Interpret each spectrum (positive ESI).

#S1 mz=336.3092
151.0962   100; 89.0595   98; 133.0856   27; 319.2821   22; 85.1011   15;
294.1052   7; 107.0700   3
[M+NH4]+ of C18H38O4; probably Triethylene Glycol Monododecyl Ether, CCCCCCCCCCCCOCCOCCOCCO or a near isomer. Retention 5.9 min.
Fragment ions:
- 85.1011 = C6H13+
- 151.0962 = C6H15O4+ (loss of C12H27N)
- 319.2821 = C18H39O4+ (loss of NH3)
Structure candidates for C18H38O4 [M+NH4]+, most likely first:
- Triethylene Glycol Monododecyl Ether, CCCCCCCCCCCCOCCOCCOCCO (71%)
- 2-[2-[2-(10-methylundecoxy)ethoxy]ethoxy]ethanol, CC(C)CCCCCCCCCOCCOCCOCCO (6%)
- 2-[2-[2-(3-methylundecoxy)ethoxy]ethoxy]ethanol, CCCCCCCCC(C)CCOCCOCCOCCO (5%)
- 2-[2-[2-(9-methylundecoxy)ethoxy]ethoxy]ethanol, CCC(C)CCCCCCCCOCCOCCOCCO (4%)
- 2-[2-[2-(5-methylundecoxy)ethoxy]ethoxy]ethanol, CCCCCCC(C)CCCCOCCOCCOCCO (3%)
- other (11%)

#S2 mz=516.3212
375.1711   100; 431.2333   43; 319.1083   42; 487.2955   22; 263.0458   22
Ion formula probably C32H42N3O3+. This scan alone may not settle the call. Retention 6.0 min.

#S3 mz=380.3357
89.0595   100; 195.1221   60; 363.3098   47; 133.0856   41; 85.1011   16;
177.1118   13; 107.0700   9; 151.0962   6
[M+NH4]+ of C20H42O5; probably 3,6,9,12-Tetraoxatetracosan-1-ol, CCCCCCCCCCCCOCCOCCOCCOCCO or a near isomer. Likely class: Organooxygen compounds. Retention 5.8 min.
Fragment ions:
- 85.1011 = C6H13+
- 107.0700 = C4H11O3+
- 151.0962 = C6H15O4+
- 195.1221 = C8H19O5+ (loss of C12H27N)
- 363.3098 = C20H43O5+ (loss of NH3)
Structure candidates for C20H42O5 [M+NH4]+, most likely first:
- 3,6,9,12-Tetraoxatetracosan-1-ol, CCCCCCCCCCCCOCCOCCOCCOCCO (82%)
- 2-[2-[2-[2-(3-methylundecoxy)ethoxy]ethoxy]ethoxy]ethanol, CCCCCCCCC(C)CCOCCOCCOCCOCCO (6%)
- other (12%)

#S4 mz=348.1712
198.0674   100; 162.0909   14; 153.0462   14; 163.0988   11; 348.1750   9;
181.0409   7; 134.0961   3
Likely formula C20H26ClNO2 ([M+H]+, ion C20H27ClNO2+). Retention 5.8 min.
Fragment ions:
- 153.0462 = C9H10Cl+ (loss of C11H17NO2)
- 162.0909 = C10H12NO+ (loss of C10H15ClO)
- 163.0988 = C10H13NO+•
- 181.0409 = C10H10ClO+ (loss of C10H17NO)
- 198.0674 = C10H13ClNO+ (loss of C10H14O)
- 348.1750 = C20H27ClNO2+ precursor

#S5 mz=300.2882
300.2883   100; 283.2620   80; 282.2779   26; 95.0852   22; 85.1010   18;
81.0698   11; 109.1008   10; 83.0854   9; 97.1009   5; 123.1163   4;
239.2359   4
[M+H]+ of C18H37NO2; probably Palmitoylethanolamide, CCCCCCCCCCCCCCCC(=O)NCCO or a near isomer. Likely class: Organonitrogen compounds. Retention 5.9 min.
Fragment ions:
- 81.0698 = C6H9+
- 83.0854 = C6H11+
- 85.1010 = C6H13+
- 95.0852 = C7H11+
- 97.1009 = C7H13+
- 109.1008 = C8H13+ (loss of C10H25NO2)
- 123.1163 = C9H15+ (loss of C9H23NO2)
- 239.2359 = C16H31O+ (loss of C2H7NO)
- 282.2779 = C18H36NO+ (loss of H2O)
- 283.2620 = C18H35O2+ (loss of NH3)
- 300.2883 = C18H38NO2+ precursor
Structure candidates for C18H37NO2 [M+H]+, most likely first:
- Palmitoylethanolamide, CCCCCCCCCCCCCCCC(=O)NCCO (76%)
- 2-aminoethyl hexadecanoate, CCCCCCCCCCCCCCCC(=O)OCCN (4%)
- other (20%)

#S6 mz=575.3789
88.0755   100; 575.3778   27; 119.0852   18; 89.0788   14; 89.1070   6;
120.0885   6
Likely Antioxidant 1024, CC(C)(C)c1cc(CCC(=O)NNC(=O)CCc2cc(C(C)(C)C)c(O)c(C(C)(C)C)c2)cc(C(C)(C)C)c1O (C34H52N2O4, [M+Na]+). Likely class: Benzene and substituted derivatives. This ion alone may not settle the call. Retention 6.0 min.
Fragment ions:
- 88.0755 = C4H10NO+
- 89.1070 = C4H13N2+
- 119.0852 = C9H11+
- 575.3778 = C34H52N2NaO4+ precursor

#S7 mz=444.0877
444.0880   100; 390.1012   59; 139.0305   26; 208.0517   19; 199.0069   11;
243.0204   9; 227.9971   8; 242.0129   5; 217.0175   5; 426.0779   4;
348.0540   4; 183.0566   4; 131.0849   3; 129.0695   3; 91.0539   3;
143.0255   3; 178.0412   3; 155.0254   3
Low-mass fragments fit 131.0849 C10H11+, 129.0695 C10H9+, 91.0539 C7H7+. Retention 5.9 min.

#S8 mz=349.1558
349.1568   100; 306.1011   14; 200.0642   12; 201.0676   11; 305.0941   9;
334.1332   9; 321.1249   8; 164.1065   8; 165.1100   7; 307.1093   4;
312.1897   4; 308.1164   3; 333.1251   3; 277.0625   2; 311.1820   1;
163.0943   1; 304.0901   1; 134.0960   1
Precursor loses C2H4 to 321.1249, C3H6 to 307.1093. Low-mass fragments fit 164.1065 C10H14NO+, 134.0960 C9H12N+. Retention 6.0 min.

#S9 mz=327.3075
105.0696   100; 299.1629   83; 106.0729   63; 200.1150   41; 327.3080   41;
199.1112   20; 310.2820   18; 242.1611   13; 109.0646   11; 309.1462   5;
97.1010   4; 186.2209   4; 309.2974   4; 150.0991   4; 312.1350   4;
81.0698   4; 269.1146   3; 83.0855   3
Ion formula C20H40NO2+; adduct and structure open. What was isolated is the M+1 isotope of that ion. Retention 6.1 min.

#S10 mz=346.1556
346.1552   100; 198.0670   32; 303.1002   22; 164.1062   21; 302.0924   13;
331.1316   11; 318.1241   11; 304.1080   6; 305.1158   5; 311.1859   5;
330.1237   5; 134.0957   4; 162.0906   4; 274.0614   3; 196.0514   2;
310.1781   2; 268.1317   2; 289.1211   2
Likely formula C20H24ClNO2 ([M+H]+, ion C20H25ClNO2+). Retention 6.0 min.
Fragment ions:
- 134.0957 = C9H12N+
- 162.0906 = C10H12NO+ (loss of C10H13ClO)
- 164.1062 = C10H14NO+ (loss of C10H11ClO)
- 196.0514 = C10H11ClNO+ (loss of C10H14O)
- 198.0670 = C10H13ClNO+ (loss of C10H12O)
- 268.1317 = C17H18NO2+ (loss of C3H7Cl)
- 274.0614 = C15H13ClNO2+ (loss of C5H12)
- 302.0924 = C17H17ClNO2+ (loss of C3H8)
- 303.1002 = C17H18ClNO2+•
- 304.1080 = C17H19ClNO2+ (loss of C3H6)
- 305.1158 = C17H20ClNO2+•
- 310.1781 = C20H24NO2+ (loss of HCl)
- 311.1859 = C20H25NO2+•
- 318.1241 = C18H21ClNO2+ (loss of C2H4)
- 330.1237 = C19H21ClNO2+ (loss of CH4)
- 331.1316 = C19H22ClNO2+•
- 346.1552 = C20H25ClNO2+ precursor
Structure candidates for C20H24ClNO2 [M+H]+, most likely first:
- CC1=CC(=O)C(C(C)C)=CC1=Nc1cc(C(C)C)c(O)c(Cl)c1C (in silico) (11%)
- other (89%)

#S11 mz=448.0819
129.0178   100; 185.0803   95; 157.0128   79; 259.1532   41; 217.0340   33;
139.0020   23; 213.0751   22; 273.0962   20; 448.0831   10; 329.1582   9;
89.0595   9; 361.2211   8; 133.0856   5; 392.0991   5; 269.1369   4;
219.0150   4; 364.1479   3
Candidate ion formulas, none certain: C18H23ClNO8S+ 0.08. Low-mass fragments fit 157.0128 C6H5O5+, 133.0856 C6H13O3+, 89.0595 C4H9O2+. Retention 5.9 min.

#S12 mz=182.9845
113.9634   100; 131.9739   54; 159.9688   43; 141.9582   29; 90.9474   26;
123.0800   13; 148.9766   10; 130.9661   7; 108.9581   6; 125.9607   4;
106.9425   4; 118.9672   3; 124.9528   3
Likely inorganic or metal-containing ion. Retention 5.9 min.

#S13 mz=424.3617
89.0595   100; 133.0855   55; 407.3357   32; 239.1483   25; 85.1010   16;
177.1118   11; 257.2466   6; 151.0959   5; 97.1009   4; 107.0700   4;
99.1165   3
[M+NH4]+ of C22H46O6; probably Laureth-5, CCCCCCCCCCCCOCCOCCOCCOCCOCCO or a near isomer. Likely class: Organooxygen compounds. Retention 5.8 min.
Fragment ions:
- 85.1010 = C6H13+
- 97.1009 = C7H13+
- 107.0700 = C4H11O3+
- 151.0959 = C6H15O4+
- 239.1483 = C10H23O6+ (loss of C12H27N)
- 407.3357 = C22H47O6+ (loss of NH3)
Structure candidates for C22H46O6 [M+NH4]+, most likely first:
- Laureth-5, CCCCCCCCCCCCOCCOCCOCCOCCOCCO (82%)
- other (18%)

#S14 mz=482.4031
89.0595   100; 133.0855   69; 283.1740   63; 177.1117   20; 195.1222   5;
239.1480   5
Likely formula C25H52O7 ([M+NH4]+, ion C25H56NO7+). Likely class: Organooxygen compounds. Retention 6.0 min.
Fragment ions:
- 195.1222 = C8H19O5+
- 239.1480 = C10H23O6+
- 283.1740 = C12H27O7+ (loss of C13H29N)
Structure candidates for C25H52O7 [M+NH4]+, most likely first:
- CCCCCCCCCCCCCOCCOCCOCCOCCOCCOCCO (27%)
- CCCCCCCCCCCC(C)OCCOCCOCCOCCOCCOCCO (in silico) (8%)
- other (65%)

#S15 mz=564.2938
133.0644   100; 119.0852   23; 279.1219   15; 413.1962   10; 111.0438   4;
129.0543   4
Ion formula probably C33H42NO7+. Retention 5.9 min.
Fragment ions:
- 119.0852 = C9H11+
- 133.0644 = C9H9O+
- 279.1219 = C15H19O5+
- 413.1962 = C24H29O6+ (loss of C9H13NO)

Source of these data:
Organism or sample type: Homo sapiens
Instrument: Q Exactive
Run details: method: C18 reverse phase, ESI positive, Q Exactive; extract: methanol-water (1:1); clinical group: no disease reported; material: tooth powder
Dataset: phase2 1000 teeth
